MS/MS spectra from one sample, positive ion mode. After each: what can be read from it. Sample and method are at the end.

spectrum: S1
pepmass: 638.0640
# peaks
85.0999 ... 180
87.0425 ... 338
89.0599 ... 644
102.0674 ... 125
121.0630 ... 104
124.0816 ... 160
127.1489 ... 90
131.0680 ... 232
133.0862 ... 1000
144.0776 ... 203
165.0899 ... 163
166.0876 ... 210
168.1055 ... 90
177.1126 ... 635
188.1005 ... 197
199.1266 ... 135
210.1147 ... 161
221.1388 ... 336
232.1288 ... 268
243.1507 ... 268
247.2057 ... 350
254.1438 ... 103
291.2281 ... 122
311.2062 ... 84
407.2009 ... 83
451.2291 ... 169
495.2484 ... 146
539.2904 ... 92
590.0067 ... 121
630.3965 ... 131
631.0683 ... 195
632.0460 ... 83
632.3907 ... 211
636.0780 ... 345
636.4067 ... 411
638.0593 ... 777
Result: Low-mass fragments fit 89.0599 C4H9O2+, 85.0999 C6H13+. Commonly read as 89.0599 (polyethylene glycol unit), though other structures fit. Eluted at 6.2 min.

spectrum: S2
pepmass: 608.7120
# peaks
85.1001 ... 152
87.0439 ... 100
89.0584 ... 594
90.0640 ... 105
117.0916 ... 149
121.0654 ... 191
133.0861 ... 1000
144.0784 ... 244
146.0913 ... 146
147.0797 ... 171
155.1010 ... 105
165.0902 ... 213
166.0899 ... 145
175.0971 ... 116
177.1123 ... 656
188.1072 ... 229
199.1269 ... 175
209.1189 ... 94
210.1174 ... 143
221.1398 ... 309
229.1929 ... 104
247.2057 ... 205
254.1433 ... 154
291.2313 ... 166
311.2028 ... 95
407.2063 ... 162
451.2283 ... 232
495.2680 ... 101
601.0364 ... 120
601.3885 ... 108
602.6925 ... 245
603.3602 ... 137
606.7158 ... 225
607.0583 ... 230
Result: Low-mass fragments fit 146.0913 C5H12N3O2+, 121.0654 C8H9O+, 117.0916 C6H13O2+, 89.0584 C4H9O2+, 87.0439 C4H7O2+, 85.1001 C6H13+. Commonly read as 89.0584 (polyethylene glycol unit), though other structures fit. Eluted at 6.2 min.

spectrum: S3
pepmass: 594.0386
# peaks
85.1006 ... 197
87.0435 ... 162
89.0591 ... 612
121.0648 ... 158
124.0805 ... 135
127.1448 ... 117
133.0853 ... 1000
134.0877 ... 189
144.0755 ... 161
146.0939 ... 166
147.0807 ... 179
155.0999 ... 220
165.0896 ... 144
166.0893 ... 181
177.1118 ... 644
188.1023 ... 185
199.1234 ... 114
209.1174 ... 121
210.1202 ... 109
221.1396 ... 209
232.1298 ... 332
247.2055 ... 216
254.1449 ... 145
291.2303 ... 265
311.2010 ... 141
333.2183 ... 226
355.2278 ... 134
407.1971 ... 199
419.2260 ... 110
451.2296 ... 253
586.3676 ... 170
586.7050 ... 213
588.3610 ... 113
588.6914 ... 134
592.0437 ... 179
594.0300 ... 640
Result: Low-mass fragments fit 144.0755 C5H10N3O2+, 121.0648 C8H9O+, 89.0591 C4H9O2+, 87.0435 C4H7O2+, 85.1006 C6H13+. Commonly read as 89.0591 (polyethylene glycol unit), though other structures fit. Eluted at 6.2 min.

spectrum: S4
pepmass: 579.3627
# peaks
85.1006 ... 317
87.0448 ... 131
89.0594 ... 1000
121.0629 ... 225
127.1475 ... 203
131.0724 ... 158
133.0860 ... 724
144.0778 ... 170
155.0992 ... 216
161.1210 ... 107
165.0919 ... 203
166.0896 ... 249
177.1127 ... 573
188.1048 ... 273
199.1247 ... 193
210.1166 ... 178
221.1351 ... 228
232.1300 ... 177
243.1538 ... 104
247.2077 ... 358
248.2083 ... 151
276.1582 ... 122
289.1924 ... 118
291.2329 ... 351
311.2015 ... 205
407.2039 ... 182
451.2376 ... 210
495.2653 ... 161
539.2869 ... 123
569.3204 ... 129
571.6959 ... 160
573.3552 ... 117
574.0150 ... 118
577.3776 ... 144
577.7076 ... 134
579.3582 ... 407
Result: Low-mass fragments fit 127.1475 C9H19+, 89.0594 C4H9O2+, 87.0448 C4H7O2+, 85.1006 C6H13+. Commonly read as 89.0594 (polyethylene glycol unit), though other structures fit. Eluted at 6.2 min.

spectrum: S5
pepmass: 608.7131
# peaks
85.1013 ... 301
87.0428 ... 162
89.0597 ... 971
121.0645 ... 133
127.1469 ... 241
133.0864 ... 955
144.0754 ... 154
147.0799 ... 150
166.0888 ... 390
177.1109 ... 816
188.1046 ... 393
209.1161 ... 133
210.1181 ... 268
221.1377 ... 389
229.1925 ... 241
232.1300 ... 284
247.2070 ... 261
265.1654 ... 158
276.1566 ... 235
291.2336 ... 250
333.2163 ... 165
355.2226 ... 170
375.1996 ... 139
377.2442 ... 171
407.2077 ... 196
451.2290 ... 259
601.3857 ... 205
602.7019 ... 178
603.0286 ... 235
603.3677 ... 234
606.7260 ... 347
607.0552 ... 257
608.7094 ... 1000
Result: Low-mass fragments fit 144.0754 C5H10N3O2+, 127.1469 C9H19+, 89.0597 C4H9O2+, 87.0428 C4H7O2+, 85.1013 C6H13+. Commonly read as 89.0597 (polyethylene glycol unit), though other structures fit. Eluted at 6.2 min.

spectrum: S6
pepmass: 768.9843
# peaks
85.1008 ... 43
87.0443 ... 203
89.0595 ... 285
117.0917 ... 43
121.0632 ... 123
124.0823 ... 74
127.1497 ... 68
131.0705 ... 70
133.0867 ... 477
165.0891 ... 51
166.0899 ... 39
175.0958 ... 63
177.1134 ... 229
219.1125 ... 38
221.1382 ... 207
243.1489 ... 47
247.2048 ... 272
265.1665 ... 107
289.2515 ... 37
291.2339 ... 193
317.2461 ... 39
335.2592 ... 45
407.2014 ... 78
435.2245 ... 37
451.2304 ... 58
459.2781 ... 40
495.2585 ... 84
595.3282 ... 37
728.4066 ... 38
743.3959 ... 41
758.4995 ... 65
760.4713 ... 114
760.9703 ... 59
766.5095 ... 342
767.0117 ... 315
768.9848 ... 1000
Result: Low-mass fragments fit 131.0705 C6H11O3+, 89.0595 C4H9O2+, 87.0443 C4H7O2+, 85.1008 C6H13+. Commonly read as 89.0595 (polyethylene glycol unit), though other structures fit. Eluted at 6.2 min.

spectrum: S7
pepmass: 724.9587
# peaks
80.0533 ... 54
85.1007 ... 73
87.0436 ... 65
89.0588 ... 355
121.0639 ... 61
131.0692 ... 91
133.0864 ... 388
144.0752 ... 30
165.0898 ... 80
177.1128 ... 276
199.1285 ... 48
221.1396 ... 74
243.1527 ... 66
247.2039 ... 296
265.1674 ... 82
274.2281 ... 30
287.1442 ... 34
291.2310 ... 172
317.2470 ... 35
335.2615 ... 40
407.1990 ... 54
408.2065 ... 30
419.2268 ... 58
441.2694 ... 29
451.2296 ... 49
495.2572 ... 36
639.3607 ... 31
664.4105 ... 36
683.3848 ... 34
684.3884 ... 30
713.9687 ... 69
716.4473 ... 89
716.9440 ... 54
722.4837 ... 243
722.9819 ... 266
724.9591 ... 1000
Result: Low-mass fragments fit 89.0588 C4H9O2+, 87.0436 C4H7O2+, 85.1007 C6H13+. Commonly read as 89.0588 (polyethylene glycol unit), though other structures fit. Eluted at 6.3 min.

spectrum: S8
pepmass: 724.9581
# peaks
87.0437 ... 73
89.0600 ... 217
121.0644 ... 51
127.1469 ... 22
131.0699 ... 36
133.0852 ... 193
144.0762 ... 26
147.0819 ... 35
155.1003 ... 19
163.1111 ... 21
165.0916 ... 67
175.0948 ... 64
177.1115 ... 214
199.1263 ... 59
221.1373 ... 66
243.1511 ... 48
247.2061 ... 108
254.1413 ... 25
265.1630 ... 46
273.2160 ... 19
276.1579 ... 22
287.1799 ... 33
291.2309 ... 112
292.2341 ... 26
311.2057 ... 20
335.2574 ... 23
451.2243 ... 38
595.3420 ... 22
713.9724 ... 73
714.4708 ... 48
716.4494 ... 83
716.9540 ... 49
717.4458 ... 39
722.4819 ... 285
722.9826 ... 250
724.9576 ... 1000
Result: Low-mass fragments fit 165.0916 C10H13O2+, 127.1469 C9H19+, 89.0600 C4H9O2+, 87.0437 C4H7O2+. Commonly read as 89.0600 (polyethylene glycol unit), though other structures fit. Eluted at 6.3 min.

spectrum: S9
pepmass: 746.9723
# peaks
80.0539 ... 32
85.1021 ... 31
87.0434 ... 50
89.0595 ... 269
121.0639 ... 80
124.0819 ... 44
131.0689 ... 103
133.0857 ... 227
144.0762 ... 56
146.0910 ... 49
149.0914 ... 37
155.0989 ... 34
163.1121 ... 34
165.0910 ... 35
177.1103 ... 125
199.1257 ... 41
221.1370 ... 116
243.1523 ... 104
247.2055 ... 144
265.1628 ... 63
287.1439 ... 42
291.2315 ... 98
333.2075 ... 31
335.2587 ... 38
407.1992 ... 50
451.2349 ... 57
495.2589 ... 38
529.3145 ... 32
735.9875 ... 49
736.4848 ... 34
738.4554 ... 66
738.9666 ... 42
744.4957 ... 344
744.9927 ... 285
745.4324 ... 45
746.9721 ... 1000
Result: Low-mass fragments fit 163.1121 C11H15O+, 149.0914 C5H13N2O3+, 146.0910 C5H12N3O2+, 89.0595 C4H9O2+, 87.0434 C4H7O2+. Commonly read as 89.0595 (polyethylene glycol unit), though other structures fit. Eluted at 6.3 min.

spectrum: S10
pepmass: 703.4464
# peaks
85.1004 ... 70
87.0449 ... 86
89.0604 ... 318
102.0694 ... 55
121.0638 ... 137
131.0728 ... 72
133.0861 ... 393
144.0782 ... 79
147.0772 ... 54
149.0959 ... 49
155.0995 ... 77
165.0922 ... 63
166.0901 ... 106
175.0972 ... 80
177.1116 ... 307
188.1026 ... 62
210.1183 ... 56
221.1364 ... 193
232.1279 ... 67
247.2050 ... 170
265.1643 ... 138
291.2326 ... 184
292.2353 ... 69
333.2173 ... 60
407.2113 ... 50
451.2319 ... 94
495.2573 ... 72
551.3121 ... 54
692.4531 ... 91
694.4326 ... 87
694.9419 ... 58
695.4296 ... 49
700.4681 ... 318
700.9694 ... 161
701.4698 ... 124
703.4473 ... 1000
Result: Low-mass fragments fit 149.0959 C10H13O+, 89.0604 C4H9O2+, 85.1004 C6H13+. Commonly read as 89.0604 (polyethylene glycol unit), though other structures fit. Eluted at 6.3 min.

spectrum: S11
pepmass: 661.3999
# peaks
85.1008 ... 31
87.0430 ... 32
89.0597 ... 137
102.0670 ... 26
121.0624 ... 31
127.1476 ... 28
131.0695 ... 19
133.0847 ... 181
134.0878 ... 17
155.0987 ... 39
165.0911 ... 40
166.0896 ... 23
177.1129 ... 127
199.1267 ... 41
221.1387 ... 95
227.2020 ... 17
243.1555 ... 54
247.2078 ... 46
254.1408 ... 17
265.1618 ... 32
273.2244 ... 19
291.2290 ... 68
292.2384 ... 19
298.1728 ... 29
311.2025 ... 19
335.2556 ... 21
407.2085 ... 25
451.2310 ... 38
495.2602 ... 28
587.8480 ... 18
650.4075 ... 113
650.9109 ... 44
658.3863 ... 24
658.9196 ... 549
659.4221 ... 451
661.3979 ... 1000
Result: Tentative composition C30H61O15+. Eluted at 6.3 min.

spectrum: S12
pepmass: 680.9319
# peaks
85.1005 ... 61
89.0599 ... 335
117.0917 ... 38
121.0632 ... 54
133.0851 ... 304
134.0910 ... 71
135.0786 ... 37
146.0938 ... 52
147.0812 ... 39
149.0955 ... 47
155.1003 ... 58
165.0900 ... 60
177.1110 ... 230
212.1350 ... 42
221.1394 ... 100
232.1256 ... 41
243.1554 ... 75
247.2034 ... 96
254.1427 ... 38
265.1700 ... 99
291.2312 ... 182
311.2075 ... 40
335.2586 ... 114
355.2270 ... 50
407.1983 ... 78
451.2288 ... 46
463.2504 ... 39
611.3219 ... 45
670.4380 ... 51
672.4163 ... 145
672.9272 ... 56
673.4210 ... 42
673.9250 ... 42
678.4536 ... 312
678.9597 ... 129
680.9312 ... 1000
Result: Low-mass fragments fit 117.0917 C6H13O2+, 89.0599 C4H9O2+, 85.1005 C6H13+. Commonly read as 89.0599 (polyethylene glycol unit), though other structures fit. Eluted at 6.3 min.

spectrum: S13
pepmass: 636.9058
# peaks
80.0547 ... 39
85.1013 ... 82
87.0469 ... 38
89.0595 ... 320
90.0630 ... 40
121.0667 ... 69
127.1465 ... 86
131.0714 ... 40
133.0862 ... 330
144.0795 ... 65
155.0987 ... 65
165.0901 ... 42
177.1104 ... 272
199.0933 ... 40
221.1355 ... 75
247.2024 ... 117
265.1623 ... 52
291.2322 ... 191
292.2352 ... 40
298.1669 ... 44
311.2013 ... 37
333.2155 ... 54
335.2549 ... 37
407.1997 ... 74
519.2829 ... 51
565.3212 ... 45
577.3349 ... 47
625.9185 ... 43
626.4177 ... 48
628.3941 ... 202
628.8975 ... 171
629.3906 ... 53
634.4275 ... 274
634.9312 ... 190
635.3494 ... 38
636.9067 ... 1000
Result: Low-mass fragments fit 89.0595 C4H9O2+, 85.1013 C6H13+. Commonly read as 89.0595 (polyethylene glycol unit), though other structures fit. Eluted at 6.3 min.

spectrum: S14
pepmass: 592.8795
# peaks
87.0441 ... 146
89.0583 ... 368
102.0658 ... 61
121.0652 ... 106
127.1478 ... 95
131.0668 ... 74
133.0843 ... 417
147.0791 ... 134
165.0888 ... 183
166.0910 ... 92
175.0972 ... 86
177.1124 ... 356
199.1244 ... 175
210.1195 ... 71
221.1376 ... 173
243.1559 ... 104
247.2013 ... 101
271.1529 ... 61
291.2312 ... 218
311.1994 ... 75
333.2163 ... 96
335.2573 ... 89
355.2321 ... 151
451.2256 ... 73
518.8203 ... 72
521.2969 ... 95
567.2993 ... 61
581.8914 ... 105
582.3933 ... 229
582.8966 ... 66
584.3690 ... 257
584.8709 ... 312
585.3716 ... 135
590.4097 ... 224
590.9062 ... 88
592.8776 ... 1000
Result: Low-mass fragments fit 127.1478 C9H19+, 121.0652 C8H9O+, 87.0441 C4H7O2+. Eluted at 6.3 min.

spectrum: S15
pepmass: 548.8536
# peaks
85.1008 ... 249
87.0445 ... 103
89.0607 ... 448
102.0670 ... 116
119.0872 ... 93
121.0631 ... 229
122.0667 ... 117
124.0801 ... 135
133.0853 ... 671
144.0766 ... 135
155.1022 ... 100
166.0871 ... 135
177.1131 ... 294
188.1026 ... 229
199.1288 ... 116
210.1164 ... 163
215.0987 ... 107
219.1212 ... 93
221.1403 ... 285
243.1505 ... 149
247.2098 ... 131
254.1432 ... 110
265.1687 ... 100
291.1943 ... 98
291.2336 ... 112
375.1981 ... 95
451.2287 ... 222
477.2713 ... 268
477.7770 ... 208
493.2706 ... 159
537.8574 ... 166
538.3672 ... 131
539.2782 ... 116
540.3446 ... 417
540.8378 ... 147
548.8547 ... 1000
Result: Low-mass fragments fit 87.0445 C4H7O2+, 85.1008 C6H13+. Eluted at 6.3 min.

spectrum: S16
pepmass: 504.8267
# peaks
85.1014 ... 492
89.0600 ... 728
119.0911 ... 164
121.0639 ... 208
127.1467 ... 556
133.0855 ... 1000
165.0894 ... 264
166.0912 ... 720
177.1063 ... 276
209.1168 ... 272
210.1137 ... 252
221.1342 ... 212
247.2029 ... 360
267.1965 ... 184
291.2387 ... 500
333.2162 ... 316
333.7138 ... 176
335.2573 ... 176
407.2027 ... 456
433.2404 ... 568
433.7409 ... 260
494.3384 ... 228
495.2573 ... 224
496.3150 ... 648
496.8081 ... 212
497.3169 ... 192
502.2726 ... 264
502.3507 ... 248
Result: Low-mass fragments fit 127.1467 C9H19+, 89.0600 C4H9O2+, 85.1014 C6H13+. Commonly read as 89.0600 (polyethylene glycol unit), though other structures fit. Eluted at 6.3 min.

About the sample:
Sample origin: Homo sapiens
Mass spectrometer: maXis
Preparation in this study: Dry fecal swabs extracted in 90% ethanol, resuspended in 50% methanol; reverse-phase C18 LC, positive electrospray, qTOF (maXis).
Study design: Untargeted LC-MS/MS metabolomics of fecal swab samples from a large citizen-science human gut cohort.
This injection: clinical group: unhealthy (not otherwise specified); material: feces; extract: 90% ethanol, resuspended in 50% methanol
Project: AmericanGut3K dataset
